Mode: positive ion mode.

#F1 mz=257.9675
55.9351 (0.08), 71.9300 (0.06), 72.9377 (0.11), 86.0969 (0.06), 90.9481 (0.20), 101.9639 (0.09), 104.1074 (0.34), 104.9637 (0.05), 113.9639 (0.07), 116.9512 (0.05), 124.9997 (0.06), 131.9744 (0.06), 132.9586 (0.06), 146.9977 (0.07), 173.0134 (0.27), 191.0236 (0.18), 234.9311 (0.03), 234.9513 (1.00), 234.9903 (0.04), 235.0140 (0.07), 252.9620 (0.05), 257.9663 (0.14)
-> Reads as inorganic or metal-containing ion. Observed at 0.7 min.

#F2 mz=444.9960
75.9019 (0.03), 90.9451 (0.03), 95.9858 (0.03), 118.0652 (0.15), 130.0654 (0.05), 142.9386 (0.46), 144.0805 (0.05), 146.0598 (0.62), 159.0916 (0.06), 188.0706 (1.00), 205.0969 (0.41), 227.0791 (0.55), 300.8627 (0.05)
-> Fragments with one fitting formula: 159.0916 C10H11N2+, 118.0652 C8H8N+. Observed at 1.3 min.

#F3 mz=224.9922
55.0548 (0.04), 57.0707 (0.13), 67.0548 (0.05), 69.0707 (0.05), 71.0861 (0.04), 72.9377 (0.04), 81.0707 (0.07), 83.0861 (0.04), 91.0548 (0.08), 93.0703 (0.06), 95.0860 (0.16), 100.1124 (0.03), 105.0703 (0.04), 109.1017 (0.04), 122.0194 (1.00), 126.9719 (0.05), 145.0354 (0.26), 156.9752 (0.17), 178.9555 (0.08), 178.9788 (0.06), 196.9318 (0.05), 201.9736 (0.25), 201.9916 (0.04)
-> Losses from the precursor: SO3 to 145.0354. Observed at 1.5 min.

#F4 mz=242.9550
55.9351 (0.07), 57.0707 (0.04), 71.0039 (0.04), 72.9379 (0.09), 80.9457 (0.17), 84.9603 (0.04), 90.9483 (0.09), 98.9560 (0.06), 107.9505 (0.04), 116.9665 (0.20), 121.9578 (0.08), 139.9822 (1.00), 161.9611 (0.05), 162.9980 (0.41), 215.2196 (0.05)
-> Reads as inorganic or metal-containing ion. Observed at 1.7 min.

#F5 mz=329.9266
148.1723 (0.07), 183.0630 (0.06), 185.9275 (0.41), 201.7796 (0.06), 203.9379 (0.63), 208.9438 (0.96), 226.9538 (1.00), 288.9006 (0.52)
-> Reads as inorganic or metal-containing ion. Observed at 2.0 min.

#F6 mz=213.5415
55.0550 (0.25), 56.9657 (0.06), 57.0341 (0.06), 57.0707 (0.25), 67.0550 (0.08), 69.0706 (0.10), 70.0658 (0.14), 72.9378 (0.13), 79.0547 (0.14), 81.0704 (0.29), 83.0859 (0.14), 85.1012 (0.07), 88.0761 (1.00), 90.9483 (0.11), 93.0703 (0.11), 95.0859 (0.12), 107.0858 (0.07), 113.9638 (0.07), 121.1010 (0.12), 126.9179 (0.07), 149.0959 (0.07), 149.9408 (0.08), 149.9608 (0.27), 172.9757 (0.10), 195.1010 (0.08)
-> No annotation. Observed at 4.2 min.

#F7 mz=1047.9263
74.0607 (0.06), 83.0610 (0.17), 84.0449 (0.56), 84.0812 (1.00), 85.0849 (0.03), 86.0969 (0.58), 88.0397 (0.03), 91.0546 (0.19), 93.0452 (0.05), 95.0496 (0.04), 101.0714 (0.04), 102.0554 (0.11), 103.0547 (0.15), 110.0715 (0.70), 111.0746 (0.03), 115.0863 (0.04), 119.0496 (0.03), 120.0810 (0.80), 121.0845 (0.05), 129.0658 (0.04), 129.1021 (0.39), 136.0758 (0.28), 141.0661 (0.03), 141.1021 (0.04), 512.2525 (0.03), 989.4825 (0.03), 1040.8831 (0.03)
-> Fragments with one fitting formula: 120.0810 C8H10N+, 110.0715 C5H8N3+, 84.0812 C5H10N+. Observed at 4.6 min.

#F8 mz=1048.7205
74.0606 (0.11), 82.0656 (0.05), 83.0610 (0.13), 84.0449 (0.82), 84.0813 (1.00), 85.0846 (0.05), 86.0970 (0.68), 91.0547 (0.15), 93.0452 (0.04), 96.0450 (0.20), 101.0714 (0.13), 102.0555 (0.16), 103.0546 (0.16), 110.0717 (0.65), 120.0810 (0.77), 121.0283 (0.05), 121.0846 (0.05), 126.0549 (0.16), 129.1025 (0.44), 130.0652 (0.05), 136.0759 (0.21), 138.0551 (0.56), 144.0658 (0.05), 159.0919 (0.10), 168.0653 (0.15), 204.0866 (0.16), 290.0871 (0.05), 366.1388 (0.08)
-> Fragments with one fitting formula: 120.0810 C8H10N+, 84.0813 C5H10N+, 84.0449 C4H6NO+. Observed at 5.3 min.

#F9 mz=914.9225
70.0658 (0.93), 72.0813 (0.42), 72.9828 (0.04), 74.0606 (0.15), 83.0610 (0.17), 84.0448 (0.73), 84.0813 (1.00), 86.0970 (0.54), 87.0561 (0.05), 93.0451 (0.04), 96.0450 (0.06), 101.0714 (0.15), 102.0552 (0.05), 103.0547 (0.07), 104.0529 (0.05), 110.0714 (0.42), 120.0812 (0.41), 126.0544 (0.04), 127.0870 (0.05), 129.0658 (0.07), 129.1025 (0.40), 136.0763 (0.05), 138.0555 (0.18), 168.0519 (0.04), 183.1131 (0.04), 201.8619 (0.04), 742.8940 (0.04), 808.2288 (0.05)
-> Fragments with one fitting formula: 84.0813 C5H10N+, 84.0448 C4H6NO+, 70.0658 C4H8N+. Observed at 5.3 min.

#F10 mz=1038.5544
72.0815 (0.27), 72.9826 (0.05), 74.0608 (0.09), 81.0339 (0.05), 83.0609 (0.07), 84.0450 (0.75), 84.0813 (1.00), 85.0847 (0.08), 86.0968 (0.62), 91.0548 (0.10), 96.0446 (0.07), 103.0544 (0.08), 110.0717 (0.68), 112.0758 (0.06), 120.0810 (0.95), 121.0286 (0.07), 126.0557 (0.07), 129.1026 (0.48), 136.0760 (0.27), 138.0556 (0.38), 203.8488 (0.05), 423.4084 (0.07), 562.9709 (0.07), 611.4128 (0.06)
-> Fragments with one fitting formula: 120.0810 C8H10N+, 84.0813 C5H10N+, 84.0450 C4H6NO+. Observed at 5.6 min.

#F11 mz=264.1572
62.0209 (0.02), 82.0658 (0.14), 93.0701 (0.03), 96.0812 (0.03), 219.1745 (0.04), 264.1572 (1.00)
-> Fragments with one fitting formula: 96.0812 C6H10N+, 93.0701 C7H9+, 82.0658 C5H8N+. Observed at 9.6 min.

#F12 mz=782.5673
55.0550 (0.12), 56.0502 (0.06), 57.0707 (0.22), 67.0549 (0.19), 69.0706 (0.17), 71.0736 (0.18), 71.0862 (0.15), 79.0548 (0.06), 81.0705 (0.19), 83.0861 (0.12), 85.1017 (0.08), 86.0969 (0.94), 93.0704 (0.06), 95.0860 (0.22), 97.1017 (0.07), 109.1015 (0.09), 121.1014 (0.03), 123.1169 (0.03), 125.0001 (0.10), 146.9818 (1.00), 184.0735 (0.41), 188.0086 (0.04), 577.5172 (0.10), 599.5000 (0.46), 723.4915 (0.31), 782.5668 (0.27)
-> Ion formula probably C42H82NNaO8P+. Likely class: Glycerophospholipids. Observed at 12.1 min.

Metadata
Mass spectrometer: Q Exactive
Study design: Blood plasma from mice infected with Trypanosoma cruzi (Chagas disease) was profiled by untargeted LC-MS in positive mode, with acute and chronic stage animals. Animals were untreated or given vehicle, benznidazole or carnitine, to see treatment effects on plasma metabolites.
Sample: run type: pooled QC; method: polar C18, positive mode, Q Exactive
Dataset: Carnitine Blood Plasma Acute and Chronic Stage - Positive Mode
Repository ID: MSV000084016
